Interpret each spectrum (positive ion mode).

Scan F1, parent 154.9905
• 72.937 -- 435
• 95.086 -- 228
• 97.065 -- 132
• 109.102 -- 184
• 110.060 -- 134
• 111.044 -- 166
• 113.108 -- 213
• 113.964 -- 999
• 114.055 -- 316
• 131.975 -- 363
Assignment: Reads as iron adduct ion (FeC4H7N2O+). (p = 0.97). RT 184 s.

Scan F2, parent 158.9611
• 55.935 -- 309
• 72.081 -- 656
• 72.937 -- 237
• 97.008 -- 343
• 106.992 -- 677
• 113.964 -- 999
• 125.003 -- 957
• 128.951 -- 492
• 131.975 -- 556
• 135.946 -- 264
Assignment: Reads as inorganic or metal-containing ion. (p = 0.80). RT 193 s.

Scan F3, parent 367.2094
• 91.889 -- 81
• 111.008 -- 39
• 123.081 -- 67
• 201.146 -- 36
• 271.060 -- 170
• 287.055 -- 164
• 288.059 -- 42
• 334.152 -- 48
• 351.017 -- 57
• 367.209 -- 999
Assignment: Ion formula probably C15H31N2O8+. This ion alone may not settle the call. RT 199 s.

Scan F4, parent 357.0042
• 70.066 -- 47
• 72.081 -- 69
• 97.065 -- 53
• 116.071 -- 91
• 171.117 -- 73
• 229.159 -- 251
• 275.164 -- 286
• 276.167 -- 50
• 277.047 -- 999 [C15H10NaO4+]
• 278.051 -- 129
Assignment: Ion C15H10NaO7S+, likely [M+Na]+ of C15H10O7S; structure open. (p = 0.74). RT 181 s.

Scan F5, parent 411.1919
• 145.029 -- 227 [C9H5O2+]
• 147.044 -- 372 [C9H7O2+ coumaroyl acylium]
• 177.055 -- 999 [C10H9O3+ feruloyl acylium]
• 178.058 -- 106
• 218.118 -- 63 [C13H16NO2+ (piece *CCCCNC(=O)C=Cc1ccc(O)cc1)]
• 235.144 -- 237 [C13H19N2O2+ (piece *NCCCCNC(=O)C=Cc1ccc(O)cc1)]
• 265.155 -- 208 [C14H21N2O3+]
Assignment: [M+H]+ of C23H26N2O5, probably COc1cc(C=CC(=O)NCCCCNC(=O)C=Cc2ccc(O)cc2)ccc1O. (p = 0.72). RT 202 s.
Structure candidates for C23H26N2O5 [M+H]+, most likely first: COc1cc(C=CC(=O)NCCCCNC(=O)C=Cc2ccc(O)cc2)ccc1O, p=0.72 | Coumaroyl feruloylputrescine, COc1cc(C=CC(=O)N(CCCCN)C(=O)C=Cc2ccc(O)cc2)ccc1O, p=0.04 | none of these, p=0.24

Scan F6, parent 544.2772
• 176.107 -- 702 [C11H14NO+]
• 187.112 -- 261 [C13H15O+]
• 251.180 -- 178 [C19H23+]
• 269.190 -- 570 [C19H25O+]
• 287.201 -- 184 [C19H27O2+]
• 289.191 -- 224
• 297.185 -- 144 [C20H25O2+]
• 299.201 -- 197 [C20H27O2+]
• 315.196 -- 999 [C20H27O3+]
• 316.199 -- 206
Assignment: Ion formula probably C26H42NO11+. A better scan would help confirm this. (p = 0.61). RT 197 s.

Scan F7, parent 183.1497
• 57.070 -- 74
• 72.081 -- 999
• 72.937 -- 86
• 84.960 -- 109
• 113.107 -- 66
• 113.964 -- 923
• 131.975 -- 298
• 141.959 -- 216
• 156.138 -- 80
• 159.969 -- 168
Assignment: Ion C10H19N2O+, likely [M+H]+ of C10H18N2O; structure open. Some main peaks are unassigned, so the spectrum may be mixed. RT 201 s.

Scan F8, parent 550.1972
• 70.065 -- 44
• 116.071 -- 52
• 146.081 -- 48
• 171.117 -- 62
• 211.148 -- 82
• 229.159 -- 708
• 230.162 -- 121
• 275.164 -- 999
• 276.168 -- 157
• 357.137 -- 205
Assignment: Low-mass fragments fit 171.117 C13H15+, 116.071 C5H10NO2+. RT 182 s.

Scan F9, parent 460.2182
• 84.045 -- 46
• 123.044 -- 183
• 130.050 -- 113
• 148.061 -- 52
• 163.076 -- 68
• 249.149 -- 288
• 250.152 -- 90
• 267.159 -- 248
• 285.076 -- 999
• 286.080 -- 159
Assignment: Ion C21H34NO10+, likely [M+NH4]+ of C21H30O10; structure open. Some main peaks are unassigned, so the spectrum may be mixed. RT 207 s.

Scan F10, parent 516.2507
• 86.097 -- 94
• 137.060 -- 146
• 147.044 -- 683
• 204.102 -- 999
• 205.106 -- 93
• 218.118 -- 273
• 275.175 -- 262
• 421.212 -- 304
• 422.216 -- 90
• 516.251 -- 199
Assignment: Low-mass fragments fit 86.097 C5H12N+. RT 179 s.

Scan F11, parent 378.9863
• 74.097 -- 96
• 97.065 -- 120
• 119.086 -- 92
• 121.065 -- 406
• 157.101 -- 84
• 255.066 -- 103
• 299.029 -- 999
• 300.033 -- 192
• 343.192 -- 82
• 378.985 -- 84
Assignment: Precursor loses SO3 to 299.029. Low-mass fragments fit 157.101 C12H13+, 121.065 C8H9O+, 119.086 C9H11+, 97.065 C6H9O+, 74.097 C4H12N+. RT 181 s.

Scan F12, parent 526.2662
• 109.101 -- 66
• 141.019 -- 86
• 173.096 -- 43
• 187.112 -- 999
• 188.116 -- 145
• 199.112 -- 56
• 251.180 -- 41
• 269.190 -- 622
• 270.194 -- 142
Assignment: Low-mass fragments fit 141.019 C6H5O4+, 109.101 C8H13+. RT 207 s.

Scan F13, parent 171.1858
• 72.081 -- 121 [C4H10N+]
• 86.097 -- 59 [C5H12N+]
• 89.071 -- 66
• 100.112 -- 999 [C6H14N+]
• 101.116 -- 65
• 113.108 -- 132 [C6H13N2+]
• 128.144 -- 53 [C8H18N+]
• 142.147 -- 606
• 148.977 -- 49
• 171.186 -- 128 [precursor]
Assignment: Ion C10H23N2+, likely [M+H]+ of C10H22N2; structure open. (p = 0.89). RT 198 s.
Structure candidates for C10H22N2 [M+H]+, most likely first: N,N,N',N'-tetraethylethene-1,2-diamine, CCN(C=CN(CC)CC)CC, p=0.17 | none of these, p=0.83

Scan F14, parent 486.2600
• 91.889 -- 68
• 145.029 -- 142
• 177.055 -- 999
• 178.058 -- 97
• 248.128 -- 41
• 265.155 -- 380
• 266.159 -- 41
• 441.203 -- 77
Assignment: Ranked ion formulas (unconfirmed): C26H36N3O6+ (score 0.36, explains 70%). RT 204 s.

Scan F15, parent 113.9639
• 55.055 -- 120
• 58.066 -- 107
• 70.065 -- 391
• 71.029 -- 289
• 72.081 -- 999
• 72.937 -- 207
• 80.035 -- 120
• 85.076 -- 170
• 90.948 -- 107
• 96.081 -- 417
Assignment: Not annotated. RT 196 s.

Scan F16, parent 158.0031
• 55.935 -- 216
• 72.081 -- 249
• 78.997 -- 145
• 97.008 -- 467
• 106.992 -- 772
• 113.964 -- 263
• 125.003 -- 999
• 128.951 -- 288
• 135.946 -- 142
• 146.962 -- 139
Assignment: Not annotated. RT 180 s.

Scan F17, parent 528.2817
• 131.086 -- 154 [C10H11+]
• 171.117 -- 253 [C13H15+]
• 173.133 -- 179 [C13H17+]
• 213.164 -- 133 [C16H21+]
• 253.195 -- 375 [C19H25+]
• 259.169 -- 129 [C17H23O2+]
• 271.206 -- 502 [C19H27O+]
• 299.201 -- 999 [C20H27O2+]
• 300.204 -- 218
• 317.211 -- 121 [C20H29O3+]
Assignment: Ion C26H42NO10+, likely [M+NH4]+ of C26H38O10; structure open. (p = 0.73). RT 210 s.

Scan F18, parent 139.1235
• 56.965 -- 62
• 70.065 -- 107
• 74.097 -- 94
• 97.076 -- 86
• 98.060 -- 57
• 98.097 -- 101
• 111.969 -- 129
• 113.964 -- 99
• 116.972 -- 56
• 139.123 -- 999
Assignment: Ion formula probably C8H15N2+. The call may need more than this one scan. RT 177 s.

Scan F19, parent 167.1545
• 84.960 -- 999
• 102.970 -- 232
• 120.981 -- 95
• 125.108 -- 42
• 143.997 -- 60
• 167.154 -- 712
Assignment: Ion formula probably C10H19N2+. The call may need more than this one scan. Some main peaks are unassigned, so the spectrum may be mixed. RT 209 s.

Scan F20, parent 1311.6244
• 69.034 -- 170 [C4H5O+]
• 85.029 -- 574 [C4H5O2+]
• 97.028 -- 646 [C5H5O2+]
• 109.029 -- 147 [C6H5O2+]
• 127.039 -- 613 [C6H7O3+]
• 141.019 -- 383 [C6H5O4+]
• 145.050 -- 999 [C6H9O4+]
• 205.071 -- 555 [C8H13O6+]
• 421.346 -- 244 [C30H45O+]
• 439.356 -- 184 [C30H47O2+]
Assignment: Ion C61H99O30+, likely [M+H]+ of C61H98O30; structure open. (p = 0.89). RT 193 s.

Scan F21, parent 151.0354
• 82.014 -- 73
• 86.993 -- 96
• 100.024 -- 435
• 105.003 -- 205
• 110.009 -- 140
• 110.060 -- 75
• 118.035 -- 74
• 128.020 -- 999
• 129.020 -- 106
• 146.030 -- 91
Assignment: Reads as magnesium adduct ion (MgC5H7N2O2+). (p = 0.79). RT 188 s.

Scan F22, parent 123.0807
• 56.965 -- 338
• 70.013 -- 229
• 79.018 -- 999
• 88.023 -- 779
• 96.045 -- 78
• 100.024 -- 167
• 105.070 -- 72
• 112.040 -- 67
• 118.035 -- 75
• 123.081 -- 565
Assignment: Ion C8H11O+, likely [M+H]+ of C8H10O; structure open. RT 177 s.

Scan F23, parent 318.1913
• 95.086 -- 167 [C7H11+]
• 97.065 -- 786 [C6H9O+]
• 99.044 -- 999 [C5H7O2+]
• 99.081 -- 208 [C6H11O+]
• 101.060 -- 213 [C5H9O2+]
• 113.060 -- 341 [C6H9O2+]
• 115.076 -- 293 [C6H11O2+]
• 123.081 -- 212 [C8H11O+]
• 137.096 -- 143 [C9H13O+]
• 157.086 -- 331 [C8H13O3+]
Assignment: Ion C15H28NO6+, likely [M+NH4]+ of C15H24O6; structure open. (p = 0.87). RT 199 s.
Structure candidates for C15H24O6 [M+NH4]+, most likely first: CC=COC1C(C2COC(C)(C)O2)OC2OC(C)(C)OC21, p=0.11 | none of these, p=0.89

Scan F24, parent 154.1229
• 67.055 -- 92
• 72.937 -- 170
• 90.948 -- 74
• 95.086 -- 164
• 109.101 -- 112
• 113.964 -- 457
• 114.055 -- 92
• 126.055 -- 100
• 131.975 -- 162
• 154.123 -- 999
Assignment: Ion formula probably C9H16NO+. RT 212 s.

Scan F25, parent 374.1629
• 74.097 -- 87
• 97.065 -- 144 [C6H9O+]
• 99.044 -- 200 [C5H7O2+]
• 171.117 -- 114 [C13H15+]
• 211.149 -- 100 [C16H19+]
• 229.159 -- 794 [C16H21O+]
• 230.162 -- 101
• 275.164 -- 999 [C17H23O3+]
• 276.168 -- 177
• 357.137 -- 105 [C17H25O6S+]
Assignment: Ion C17H28NO6S+, likely [M+NH4]+ of C17H24O6S; structure open. A better scan would help confirm this. (p = 0.83). RT 197 s.

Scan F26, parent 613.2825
• 126.022 -- 545 [C2H8NO3S+]
• 208.064 -- 141 [C7H14NO4S+]
• 209.133 -- 190
• 227.143 -- 152 [C16H19O+]
• 319.242 -- 400
• 337.253 -- 443
• 462.268 -- 999
• 463.271 -- 338
• 480.278 -- 230
• 498.290 -- 147
Assignment: Ion formula C26H49N2O10S2+; adduct and structure open. (p = 0.99). RT 204 s.

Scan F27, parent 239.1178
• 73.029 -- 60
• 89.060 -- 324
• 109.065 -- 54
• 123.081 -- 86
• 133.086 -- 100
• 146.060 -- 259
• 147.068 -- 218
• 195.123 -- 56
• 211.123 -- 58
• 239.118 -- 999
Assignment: Ion formula probably C15H15N2O+. A better scan would help confirm this. RT 192 s.

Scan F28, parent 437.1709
• 72.081 -- 999 [C4H10N+]
• 84.081 -- 136 [C5H10N+]
• 147.045 -- 145 [C9H7O2+]
• 366.098 -- 244 [C20H16NO6+]
• 367.102 -- 82
• 378.097 -- 820 [C21H16NO6+]
• 379.101 -- 232
• 420.144 -- 917 [C24H22NO6+]
• 421.148 -- 139
• 437.170 -- 426 [precursor]
Assignment: Ion formula probably C24H25N2O6+. (p = 0.82). RT 185 s.

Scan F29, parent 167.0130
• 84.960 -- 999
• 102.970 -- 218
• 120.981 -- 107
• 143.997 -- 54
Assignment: Reads as inorganic or metal-containing ion. (p = 0.80). RT 213 s.

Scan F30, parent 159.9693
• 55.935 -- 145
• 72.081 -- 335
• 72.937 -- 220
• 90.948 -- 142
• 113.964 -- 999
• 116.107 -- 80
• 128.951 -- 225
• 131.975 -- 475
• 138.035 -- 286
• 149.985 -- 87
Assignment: Reads as inorganic or metal-containing ion. (p = 0.80). RT 189 s.

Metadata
Sample origin: Mus musculus
Mass spectrometer: Q Exactive
Treatment: mono-colonized with Prevotella disiens
Material: feces
Study: Mono-Colonized GF Reporter Mice
